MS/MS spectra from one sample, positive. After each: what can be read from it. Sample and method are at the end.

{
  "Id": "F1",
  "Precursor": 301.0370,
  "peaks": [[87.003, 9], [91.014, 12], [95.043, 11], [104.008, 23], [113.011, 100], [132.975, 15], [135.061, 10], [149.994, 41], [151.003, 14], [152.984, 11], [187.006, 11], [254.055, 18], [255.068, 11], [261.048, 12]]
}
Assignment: Candidate ion formulas, none certain: C11H8F3N4OS+ (79% of fragment height). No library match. Retention 226 s.

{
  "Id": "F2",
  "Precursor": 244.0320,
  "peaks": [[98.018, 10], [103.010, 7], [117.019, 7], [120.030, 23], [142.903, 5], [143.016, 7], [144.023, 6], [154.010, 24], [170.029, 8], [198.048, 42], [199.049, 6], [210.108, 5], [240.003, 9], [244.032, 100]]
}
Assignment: No formula scored well. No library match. Retention 233 s.

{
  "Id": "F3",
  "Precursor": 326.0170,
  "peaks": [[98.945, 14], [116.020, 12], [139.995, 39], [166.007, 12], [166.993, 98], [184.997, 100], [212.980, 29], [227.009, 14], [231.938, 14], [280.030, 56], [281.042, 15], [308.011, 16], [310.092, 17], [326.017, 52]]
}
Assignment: Precursor loses C2H8NO4P to 184.997. No formula scored well. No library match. Retention 242 s.

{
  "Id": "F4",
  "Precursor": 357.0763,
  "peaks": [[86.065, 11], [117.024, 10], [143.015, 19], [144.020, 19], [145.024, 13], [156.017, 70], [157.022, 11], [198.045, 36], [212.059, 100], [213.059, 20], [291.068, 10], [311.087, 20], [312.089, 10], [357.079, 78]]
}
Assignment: Candidate ion formulas, none certain: C14H17N2O7S+ (74% of fragment height). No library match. Retention 250 s.

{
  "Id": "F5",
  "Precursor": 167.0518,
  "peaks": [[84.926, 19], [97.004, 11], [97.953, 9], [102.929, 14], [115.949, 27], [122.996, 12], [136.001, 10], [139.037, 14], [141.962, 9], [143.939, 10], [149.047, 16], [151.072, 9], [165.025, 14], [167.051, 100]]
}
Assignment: No formula scored well. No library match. Retention 254 s.

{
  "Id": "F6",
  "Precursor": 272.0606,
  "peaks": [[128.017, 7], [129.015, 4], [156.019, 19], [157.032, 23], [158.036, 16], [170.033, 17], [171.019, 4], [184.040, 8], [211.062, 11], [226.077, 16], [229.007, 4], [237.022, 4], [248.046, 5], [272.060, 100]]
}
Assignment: Precursor loses H2O + NH3 to 237.022. No formula scored well. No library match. Retention 266 s.

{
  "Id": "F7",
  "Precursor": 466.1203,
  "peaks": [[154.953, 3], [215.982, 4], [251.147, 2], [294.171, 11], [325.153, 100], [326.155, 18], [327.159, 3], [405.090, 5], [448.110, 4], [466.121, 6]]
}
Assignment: Candidate ion formulas, none certain: C21H25ClN3O5S+ (100% of fragment height); C18H28NO9S2+ (96% of fragment height). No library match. Retention 277 s.

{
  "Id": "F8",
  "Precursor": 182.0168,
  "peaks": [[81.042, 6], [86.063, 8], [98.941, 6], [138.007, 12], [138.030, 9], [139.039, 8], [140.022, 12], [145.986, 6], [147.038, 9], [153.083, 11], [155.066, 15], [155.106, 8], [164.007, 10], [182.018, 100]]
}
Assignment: Precursor loses H2O to 164.007. No formula scored well. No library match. Retention 299 s.

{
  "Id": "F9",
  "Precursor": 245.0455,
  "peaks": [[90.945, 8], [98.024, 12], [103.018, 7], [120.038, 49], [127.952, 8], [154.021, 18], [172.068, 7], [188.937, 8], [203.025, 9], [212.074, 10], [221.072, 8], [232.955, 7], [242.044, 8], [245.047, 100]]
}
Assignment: Fragments with one fitting formula: 98.024 C4H4NO2+. No formula scored well. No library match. Retention 306 s.

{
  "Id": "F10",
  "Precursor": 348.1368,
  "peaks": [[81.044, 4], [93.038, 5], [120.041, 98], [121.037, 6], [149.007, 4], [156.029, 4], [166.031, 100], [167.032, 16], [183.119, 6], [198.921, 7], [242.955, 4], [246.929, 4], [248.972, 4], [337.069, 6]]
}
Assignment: Candidate ion formulas, none certain: C17H22N3O3S+ (57% of fragment height). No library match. Retention 313 s.

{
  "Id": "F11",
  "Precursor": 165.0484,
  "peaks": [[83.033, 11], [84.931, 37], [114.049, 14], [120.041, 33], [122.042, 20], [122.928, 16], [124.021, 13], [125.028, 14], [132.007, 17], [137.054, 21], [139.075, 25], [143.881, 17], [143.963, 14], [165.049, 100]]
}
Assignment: Precursor loses HNCO to 122.042. No formula scored well. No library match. Retention 322 s.

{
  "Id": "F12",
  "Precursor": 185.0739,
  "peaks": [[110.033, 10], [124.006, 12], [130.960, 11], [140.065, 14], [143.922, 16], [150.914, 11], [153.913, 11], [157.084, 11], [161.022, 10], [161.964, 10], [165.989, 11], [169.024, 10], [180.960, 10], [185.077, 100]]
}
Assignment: No formula scored well. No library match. Retention 345 s.

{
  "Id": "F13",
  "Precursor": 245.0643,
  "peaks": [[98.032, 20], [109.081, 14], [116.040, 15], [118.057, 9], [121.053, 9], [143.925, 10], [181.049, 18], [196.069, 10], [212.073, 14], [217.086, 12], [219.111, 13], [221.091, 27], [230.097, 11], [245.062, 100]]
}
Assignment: Precursor loses CH2O2 + H2O to 181.049. No formula scored well. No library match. Retention 374 s.

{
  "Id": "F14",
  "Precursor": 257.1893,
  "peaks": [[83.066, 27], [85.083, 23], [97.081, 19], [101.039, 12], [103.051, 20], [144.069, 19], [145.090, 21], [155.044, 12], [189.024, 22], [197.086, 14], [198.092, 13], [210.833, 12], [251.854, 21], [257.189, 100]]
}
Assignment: Fragments with one fitting formula: 101.039 C8H5+. No formula scored well. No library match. Retention 402 s.

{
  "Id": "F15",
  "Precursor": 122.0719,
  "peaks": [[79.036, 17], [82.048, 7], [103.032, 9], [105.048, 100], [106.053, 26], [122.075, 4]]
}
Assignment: C6H8N3+; most likely C6H7N3 as [M+H]+. No structure assigned. Retention 433 s.

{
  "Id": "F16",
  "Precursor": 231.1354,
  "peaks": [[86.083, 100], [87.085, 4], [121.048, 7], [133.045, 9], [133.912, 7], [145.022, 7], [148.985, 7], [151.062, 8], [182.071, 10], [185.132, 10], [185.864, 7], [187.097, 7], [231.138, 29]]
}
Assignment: Candidate ion formulas, none certain: C10H19N2O4+ (45% of fragment height). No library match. Retention 470 s.

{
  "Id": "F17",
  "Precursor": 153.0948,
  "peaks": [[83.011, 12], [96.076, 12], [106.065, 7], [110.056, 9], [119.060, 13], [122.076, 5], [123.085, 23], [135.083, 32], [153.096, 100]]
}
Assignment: Precursor loses H2O to 135.083, CH2O to 123.085. No formula scored well. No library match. Retention 562 s.

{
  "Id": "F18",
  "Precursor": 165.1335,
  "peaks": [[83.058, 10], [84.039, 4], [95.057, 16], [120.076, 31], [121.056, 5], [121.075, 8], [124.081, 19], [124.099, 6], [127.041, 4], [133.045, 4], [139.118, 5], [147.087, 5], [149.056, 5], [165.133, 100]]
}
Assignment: Precursor loses C2H7N to 120.076. No formula scored well. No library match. Retention 580 s.

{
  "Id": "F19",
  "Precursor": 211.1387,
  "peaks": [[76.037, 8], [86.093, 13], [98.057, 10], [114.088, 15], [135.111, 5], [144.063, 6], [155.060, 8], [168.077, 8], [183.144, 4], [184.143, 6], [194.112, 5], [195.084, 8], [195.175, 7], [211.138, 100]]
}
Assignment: Precursor loses NH3 to 194.112, CO to 183.144. Fragments with one fitting formula: 135.111 C5H15N2O2+. No formula scored well. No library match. Retention 583 s.

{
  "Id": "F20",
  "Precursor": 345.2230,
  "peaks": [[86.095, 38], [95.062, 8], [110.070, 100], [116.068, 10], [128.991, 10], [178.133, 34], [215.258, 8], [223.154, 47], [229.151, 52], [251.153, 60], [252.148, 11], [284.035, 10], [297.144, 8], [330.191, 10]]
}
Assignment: Fragments with one fitting formula: 95.062 C5H7N2+, 86.095 C5H12N+. Often a marker: 86.095 (leucine or isoleucine immonium); isomers are possible. No formula scored well. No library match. Retention 674 s.

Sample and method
Species named by the depositors: Escherichia coli
MS platform: maXis 4G
Material: culture supernatant
Medium: tryptic soy broth
Extract: solid-phase extraction, methanol eluate
Title: AMG Bloom Attack
MassIVE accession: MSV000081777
